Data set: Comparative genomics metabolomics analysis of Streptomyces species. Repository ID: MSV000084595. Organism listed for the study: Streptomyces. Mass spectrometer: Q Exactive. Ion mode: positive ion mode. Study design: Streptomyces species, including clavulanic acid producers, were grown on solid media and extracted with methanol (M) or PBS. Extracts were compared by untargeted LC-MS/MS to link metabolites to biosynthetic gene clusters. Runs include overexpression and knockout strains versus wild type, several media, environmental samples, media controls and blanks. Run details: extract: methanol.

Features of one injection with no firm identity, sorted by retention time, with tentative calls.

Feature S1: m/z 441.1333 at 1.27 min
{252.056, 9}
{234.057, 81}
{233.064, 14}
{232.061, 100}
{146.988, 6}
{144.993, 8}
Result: Best ion formula, uncertain: C14H30N2NaO8S2+.

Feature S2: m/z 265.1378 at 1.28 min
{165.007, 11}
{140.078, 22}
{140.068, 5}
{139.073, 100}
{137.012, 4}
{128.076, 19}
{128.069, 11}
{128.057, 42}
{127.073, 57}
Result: [M+H]+ of C7H12N12; best candidate, uncertain: Nc1nc(N)nc(NCNc2nc(N)nc(N)n2)n1.
Ranked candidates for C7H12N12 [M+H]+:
Nc1nc(N)nc(NCNc2nc(N)nc(N)n2)n1 0.62
none of these 0.38

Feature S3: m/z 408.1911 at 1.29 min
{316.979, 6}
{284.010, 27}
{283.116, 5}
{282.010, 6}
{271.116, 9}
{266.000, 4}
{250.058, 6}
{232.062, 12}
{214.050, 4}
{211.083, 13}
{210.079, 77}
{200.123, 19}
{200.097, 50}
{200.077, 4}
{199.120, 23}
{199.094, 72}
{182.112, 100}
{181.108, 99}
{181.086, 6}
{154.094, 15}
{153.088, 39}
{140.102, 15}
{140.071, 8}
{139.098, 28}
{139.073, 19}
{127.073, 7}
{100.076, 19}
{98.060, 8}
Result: Ranked ion formulas (unconfirmed): C15H30N5O6S+ (score 0.09, explains 64%). By mass alone: 140.071 C7H10NO2+, 139.098 C6H11N4+, 100.076 C5H10NO+, 98.060 C5H8NO+.

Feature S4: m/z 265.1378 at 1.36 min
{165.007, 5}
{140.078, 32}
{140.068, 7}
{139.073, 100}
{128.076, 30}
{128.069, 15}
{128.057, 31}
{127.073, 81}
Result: [M+H]+ of C7H12N12; best candidate, uncertain: Nc1nc(N)nc(NCNc2nc(N)nc(N)n2)n1.
Ranked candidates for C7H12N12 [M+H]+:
Nc1nc(N)nc(NCNc2nc(N)nc(N)n2)n1 0.64
none of these 0.36

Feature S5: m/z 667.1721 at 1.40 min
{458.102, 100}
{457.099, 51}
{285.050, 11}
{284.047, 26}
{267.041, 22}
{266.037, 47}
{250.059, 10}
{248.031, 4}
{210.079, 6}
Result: Best ion formula, uncertain: C24H36NaO20+. This scan alone may not settle the call.

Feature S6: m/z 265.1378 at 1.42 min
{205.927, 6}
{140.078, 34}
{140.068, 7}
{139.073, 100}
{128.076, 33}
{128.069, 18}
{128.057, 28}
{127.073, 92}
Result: [M+H]+ of C7H12N12; best candidate, uncertain: Nc1nc(N)nc(NCNc2nc(N)nc(N)n2)n1.
Ranked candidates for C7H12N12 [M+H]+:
Nc1nc(N)nc(NCNc2nc(N)nc(N)n2)n1 0.64
none of these 0.36

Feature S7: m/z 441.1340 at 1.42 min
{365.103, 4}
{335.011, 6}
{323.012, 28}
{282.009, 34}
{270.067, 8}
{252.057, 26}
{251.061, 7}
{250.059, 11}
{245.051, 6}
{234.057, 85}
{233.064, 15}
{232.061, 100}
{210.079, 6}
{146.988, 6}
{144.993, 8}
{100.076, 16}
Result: Best ion formula, uncertain: C14H30N2NaO8S2+.

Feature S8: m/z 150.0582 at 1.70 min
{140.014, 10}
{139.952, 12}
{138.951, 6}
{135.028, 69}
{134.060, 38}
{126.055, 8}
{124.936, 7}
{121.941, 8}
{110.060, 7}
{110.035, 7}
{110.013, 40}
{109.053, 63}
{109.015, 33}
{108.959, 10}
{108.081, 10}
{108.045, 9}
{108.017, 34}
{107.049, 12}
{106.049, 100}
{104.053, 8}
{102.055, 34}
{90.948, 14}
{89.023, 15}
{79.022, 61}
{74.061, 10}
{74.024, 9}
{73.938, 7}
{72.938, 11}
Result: Best ion formula, uncertain: C5H12NO2S+. Much of the strong signal is not assigned to this ion.

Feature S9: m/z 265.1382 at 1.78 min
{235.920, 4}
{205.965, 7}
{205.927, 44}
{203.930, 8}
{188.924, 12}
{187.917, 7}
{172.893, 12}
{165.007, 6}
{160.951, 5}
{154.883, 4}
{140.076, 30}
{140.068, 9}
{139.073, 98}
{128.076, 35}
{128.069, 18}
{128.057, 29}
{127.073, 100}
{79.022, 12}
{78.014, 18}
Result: [M+H]+ of C7H12N12; best candidate, uncertain: Nc1nc(N)nc(NCNc2nc(N)nc(N)n2)n1.

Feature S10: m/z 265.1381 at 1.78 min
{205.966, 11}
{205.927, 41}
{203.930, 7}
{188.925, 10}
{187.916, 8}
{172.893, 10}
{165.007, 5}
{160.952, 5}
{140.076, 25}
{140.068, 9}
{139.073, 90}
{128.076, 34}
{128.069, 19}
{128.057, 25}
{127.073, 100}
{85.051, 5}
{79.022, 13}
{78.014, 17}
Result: [M+H]+ of C7H12N12; best candidate, uncertain: Nc1nc(N)nc(NCNc2nc(N)nc(N)n2)n1.

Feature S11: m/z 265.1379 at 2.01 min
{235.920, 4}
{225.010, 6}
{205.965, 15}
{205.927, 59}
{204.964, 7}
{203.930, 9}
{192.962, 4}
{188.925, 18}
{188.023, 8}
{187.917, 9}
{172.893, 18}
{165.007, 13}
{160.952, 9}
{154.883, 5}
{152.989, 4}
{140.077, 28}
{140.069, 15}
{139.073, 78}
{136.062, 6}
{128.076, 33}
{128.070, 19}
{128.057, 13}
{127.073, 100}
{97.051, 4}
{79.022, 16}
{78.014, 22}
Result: [M+H]+ of C7H12N12; best candidate, uncertain: Nc1nc(N)nc(NCNc2nc(N)nc(N)n2)n1. Much of the strong signal is not assigned to this ion.

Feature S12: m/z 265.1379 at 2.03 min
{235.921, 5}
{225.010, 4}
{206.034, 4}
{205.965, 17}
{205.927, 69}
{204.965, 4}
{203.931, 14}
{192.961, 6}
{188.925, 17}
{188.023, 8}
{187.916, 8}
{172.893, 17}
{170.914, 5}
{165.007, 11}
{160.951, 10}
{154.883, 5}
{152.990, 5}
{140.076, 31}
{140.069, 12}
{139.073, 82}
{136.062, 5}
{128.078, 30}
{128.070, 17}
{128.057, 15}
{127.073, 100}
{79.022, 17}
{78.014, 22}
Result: [M+H]+ of C7H12N12; best candidate, uncertain: Nc1nc(N)nc(NCNc2nc(N)nc(N)n2)n1. Much of the strong signal is not assigned to this ion.

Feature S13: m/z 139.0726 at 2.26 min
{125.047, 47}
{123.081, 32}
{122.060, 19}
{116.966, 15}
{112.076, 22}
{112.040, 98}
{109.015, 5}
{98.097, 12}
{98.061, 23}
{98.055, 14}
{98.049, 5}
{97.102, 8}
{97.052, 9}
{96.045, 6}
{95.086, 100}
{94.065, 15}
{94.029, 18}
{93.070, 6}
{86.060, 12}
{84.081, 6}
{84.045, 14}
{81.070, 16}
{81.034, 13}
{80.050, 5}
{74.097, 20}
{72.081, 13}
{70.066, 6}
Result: Best ion formula, uncertain: C4H7N6+. The call may need more than this one scan. Much of the strong signal is not assigned to this ion.

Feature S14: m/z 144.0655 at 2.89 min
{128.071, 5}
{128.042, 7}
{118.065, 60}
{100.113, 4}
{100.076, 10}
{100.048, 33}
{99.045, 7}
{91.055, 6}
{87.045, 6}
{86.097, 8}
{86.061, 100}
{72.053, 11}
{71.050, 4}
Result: Ion formula C6H10NO3+; adduct and structure open. Much of the strong signal is not assigned to this ion.

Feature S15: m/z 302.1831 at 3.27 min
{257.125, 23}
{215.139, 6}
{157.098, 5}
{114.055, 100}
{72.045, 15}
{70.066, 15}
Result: By mass alone: 114.055 C5H8NO2+, 72.045 C3H6NO+, 70.066 C4H8N+.
